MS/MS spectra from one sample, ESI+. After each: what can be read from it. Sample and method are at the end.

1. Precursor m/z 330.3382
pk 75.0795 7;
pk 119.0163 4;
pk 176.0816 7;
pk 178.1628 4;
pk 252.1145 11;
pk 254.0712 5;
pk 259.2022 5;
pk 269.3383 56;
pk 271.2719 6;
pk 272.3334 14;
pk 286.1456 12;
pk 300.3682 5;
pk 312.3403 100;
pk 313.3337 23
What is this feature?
Ion formula probably C20H44NO2+. Some main peaks are unassigned, so the spectrum may be mixed. Eluted at 1426 s.

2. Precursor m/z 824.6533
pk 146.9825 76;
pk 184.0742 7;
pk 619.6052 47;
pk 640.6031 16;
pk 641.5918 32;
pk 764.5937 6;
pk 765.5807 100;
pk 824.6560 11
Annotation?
Ion formula probably C46H92NNaO7P+. Confidence 0.64. Eluted at 1449 s.
Peak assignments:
146.9825 = C2H5NaO4P+
619.6052 = C41H79O3+
640.6031 = C41H79NNaO2+
641.5918 = C43H77O3+
765.5807 = C43H83NaO7P+ loss of C3H9N
824.6560 = precursor

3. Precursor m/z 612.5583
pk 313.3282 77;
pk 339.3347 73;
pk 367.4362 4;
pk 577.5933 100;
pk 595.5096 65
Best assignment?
The ion is C37H74NO5+. This scan alone may not settle the call. Some main peaks are unassigned, so the spectrum may be mixed. Eluted at 1406 s.

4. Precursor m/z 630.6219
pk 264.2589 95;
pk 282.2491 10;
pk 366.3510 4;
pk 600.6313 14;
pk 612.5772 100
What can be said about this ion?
Ion formula probably C42H80NO2+. This scan alone may not settle the call. Some main peaks are unassigned, so the spectrum may be mixed. Eluted at 1423 s.

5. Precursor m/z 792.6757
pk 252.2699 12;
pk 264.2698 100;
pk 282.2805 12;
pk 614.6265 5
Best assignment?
Probably HexCer 42:2;O2, C48H91NO8, as [M+H-H2O]+. Confidence 0.82. Eluted at 1419 s.
Peak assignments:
252.2699 = C17H34N+
264.2698 = C18H34N+
282.2805 = C18H36NO+
614.6265 = C42H80NO+

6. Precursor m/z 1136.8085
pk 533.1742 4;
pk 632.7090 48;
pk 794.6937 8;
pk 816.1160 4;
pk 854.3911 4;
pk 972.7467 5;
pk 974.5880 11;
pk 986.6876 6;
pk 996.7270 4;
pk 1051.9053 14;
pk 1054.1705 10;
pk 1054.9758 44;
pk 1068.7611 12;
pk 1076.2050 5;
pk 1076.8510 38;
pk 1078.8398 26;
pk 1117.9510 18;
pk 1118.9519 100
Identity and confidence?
Ion formula probably C60H114NO18+. This scan alone may not settle the call. Some main peaks are unassigned, so the spectrum may be mixed. Eluted at 1433 s.

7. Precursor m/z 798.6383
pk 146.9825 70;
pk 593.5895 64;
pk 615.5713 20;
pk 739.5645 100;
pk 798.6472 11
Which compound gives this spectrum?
Probably PC O-36:0, C44H90NO7P, as [M+Na]+. Confidence 0.76. Eluted at 1444 s.
Peak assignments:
146.9825 = C2H5NaO4P+
593.5895 = C39H77O3+
615.5713 = C39H76NaO3+
739.5645 = C41H81NaO7P+ loss of C3H9N
798.6472 = precursor

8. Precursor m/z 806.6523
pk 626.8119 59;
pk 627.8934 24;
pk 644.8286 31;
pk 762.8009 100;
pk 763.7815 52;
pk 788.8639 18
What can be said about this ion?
The ion is C46H89NNaO8+. Another ion of the same compound would help confirm this. Eluted at 1422 s.

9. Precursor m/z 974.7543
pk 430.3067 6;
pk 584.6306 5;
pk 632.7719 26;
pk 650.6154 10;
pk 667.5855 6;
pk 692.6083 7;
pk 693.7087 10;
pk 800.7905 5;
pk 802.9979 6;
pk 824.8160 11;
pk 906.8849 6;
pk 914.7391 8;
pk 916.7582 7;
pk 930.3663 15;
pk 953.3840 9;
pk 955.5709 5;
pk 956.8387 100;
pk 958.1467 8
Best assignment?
Ion formula probably C54H104NO13+. This scan alone may not settle the call. Some main peaks are unassigned, so the spectrum may be mixed. Eluted at 1451 s.

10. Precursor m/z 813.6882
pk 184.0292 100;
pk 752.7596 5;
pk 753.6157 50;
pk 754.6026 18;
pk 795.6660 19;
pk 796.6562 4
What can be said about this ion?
Probably SM 42:2;O2, C47H93N2O6P, as [M+H]+. Confidence 0.84. Eluted at 1429 s.
Peak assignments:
184.0292 = C8H9O3P+•

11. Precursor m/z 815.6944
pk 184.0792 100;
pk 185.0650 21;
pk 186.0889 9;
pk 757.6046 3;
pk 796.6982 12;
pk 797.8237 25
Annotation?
Ion formula probably C47H94N2O6P+. What was isolated is the M+2 isotope of that ion. Eluted at 1412 s.

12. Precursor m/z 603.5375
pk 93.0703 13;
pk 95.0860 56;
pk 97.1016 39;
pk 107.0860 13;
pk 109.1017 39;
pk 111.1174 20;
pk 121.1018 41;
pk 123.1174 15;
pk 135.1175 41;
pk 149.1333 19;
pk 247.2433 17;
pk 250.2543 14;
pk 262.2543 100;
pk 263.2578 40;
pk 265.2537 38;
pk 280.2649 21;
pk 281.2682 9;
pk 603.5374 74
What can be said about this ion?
The ion is C39H71O4+. This scan alone may not settle the call. Confidence 0.96. Eluted at 1430 s.
Peak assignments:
93.0703 = C7H9+
95.0860 = C7H11+
97.1016 = C7H13+
107.0860 = C8H11+
109.1017 = C8H13+
111.1174 = C8H15+
121.1018 = C9H13+
123.1174 = C9H15+
135.1175 = C10H15+
149.1333 = C11H17+
247.2433 = C18H31+
265.2537 = C18H33O+
603.5374 = precursor

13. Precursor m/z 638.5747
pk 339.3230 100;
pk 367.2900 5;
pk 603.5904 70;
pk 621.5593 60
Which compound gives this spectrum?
The ion is C39H76NO5+. This scan alone may not settle the call. Some main peaks are unassigned, so the spectrum may be mixed. Eluted at 1412 s.

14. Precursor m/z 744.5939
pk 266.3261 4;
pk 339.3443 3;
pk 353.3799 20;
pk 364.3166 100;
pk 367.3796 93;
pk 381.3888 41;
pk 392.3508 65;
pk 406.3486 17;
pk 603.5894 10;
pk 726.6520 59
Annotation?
Ion formula probably C42H83NO7P+. This scan alone may not settle the call. Some main peaks are unassigned, so the spectrum may be mixed. Eluted at 1418 s.

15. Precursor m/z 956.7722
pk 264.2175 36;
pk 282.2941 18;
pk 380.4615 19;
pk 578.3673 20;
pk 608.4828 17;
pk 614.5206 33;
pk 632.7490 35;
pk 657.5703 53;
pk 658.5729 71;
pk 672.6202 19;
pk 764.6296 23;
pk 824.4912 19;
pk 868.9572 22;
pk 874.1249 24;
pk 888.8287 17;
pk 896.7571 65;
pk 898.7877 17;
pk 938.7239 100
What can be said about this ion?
Ion formula probably C62H102NO6+. This scan alone may not settle the call. Eluted at 1428 s.

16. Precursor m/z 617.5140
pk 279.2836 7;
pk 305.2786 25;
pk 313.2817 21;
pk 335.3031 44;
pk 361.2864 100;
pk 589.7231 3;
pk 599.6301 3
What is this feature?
The ion is C37H70NaO5+. Another ion of the same compound would help confirm this. Eluted at 1409 s.

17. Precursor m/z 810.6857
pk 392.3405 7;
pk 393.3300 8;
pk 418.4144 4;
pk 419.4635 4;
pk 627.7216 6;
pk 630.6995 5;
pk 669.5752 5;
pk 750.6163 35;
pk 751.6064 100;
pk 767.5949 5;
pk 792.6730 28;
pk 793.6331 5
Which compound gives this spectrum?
Ion formula probably C48H92NO8+. This scan alone may not settle the call. Eluted at 1426 s.

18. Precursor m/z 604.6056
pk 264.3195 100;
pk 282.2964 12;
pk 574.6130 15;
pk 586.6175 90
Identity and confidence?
The ion is C40H78NO2+. This scan alone may not settle the call. Some main peaks are unassigned, so the spectrum may be mixed. Eluted at 1423 s.

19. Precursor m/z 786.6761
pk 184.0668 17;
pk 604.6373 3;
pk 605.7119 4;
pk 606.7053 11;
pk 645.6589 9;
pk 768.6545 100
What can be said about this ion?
Ion formula probably C46H90NO8+. What was isolated is the M+2 isotope of that ion. Eluted at 1425 s.

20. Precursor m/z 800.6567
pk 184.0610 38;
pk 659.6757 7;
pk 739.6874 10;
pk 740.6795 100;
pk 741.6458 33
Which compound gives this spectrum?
Ion formula probably C46H91NO7P+. This scan alone may not settle the call. Eluted at 1443 s.

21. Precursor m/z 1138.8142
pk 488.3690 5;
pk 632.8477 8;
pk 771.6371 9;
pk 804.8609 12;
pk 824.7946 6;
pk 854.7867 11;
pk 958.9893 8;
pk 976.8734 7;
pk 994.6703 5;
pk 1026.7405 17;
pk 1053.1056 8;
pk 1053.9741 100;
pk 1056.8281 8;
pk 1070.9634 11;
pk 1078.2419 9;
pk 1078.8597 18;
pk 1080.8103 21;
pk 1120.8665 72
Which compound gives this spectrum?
Ion formula probably C60H114NO18+. What was isolated is the M+2 isotope of that ion. Eluted at 1436 s.

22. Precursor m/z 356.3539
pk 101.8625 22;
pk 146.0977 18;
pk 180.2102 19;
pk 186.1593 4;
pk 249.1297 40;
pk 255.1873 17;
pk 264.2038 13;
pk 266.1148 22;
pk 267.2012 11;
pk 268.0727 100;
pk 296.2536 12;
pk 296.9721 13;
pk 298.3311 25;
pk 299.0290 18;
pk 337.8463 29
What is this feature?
Ion formula probably C22H46NO2+. Some main peaks are unassigned, so the spectrum may be mixed. Eluted at 1428 s.

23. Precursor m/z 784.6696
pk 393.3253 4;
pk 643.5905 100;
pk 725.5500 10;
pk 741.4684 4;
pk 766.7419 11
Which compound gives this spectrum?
Likely formula C46H91NO9 ([M+H-H2O]+, ion C46H90NO8+). Confidence 0.77. Eluted at 1431 s.
Peak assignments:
643.5905 = C39H79O6+

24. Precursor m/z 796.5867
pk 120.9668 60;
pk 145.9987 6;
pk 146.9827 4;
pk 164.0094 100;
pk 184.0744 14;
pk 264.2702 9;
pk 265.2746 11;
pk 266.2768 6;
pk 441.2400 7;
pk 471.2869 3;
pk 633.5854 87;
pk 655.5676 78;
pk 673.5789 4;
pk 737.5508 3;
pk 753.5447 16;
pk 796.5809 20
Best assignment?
Ion formula probably C43H84NNaO8P+. Confidence 0.71. Eluted at 1418 s.
Peak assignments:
145.9987 = C2H6NNaO3P+
164.0094 = C2H8NNaO4P+
264.2702 = C18H34N+
441.2400 = C21H39NaO6P+
633.5854 = C41H77O4+
655.5676 = C41H76NaO4+
753.5447 = C41H79NaO8P+ loss of C2H5N
796.5809 = precursor

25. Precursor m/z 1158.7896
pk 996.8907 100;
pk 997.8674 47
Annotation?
Ion formula probably C60H113NNaO18+. Another ion of the same compound would help confirm this. Eluted at 1435 s.

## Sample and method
Organism or sample type: Homo sapiens
MS platform: LTQ Orbitrap Velos
Preparation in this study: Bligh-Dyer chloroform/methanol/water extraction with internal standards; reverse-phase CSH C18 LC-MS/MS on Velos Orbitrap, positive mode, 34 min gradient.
Run details: time: 48 h; material: cells; strain: HEK293T
Title: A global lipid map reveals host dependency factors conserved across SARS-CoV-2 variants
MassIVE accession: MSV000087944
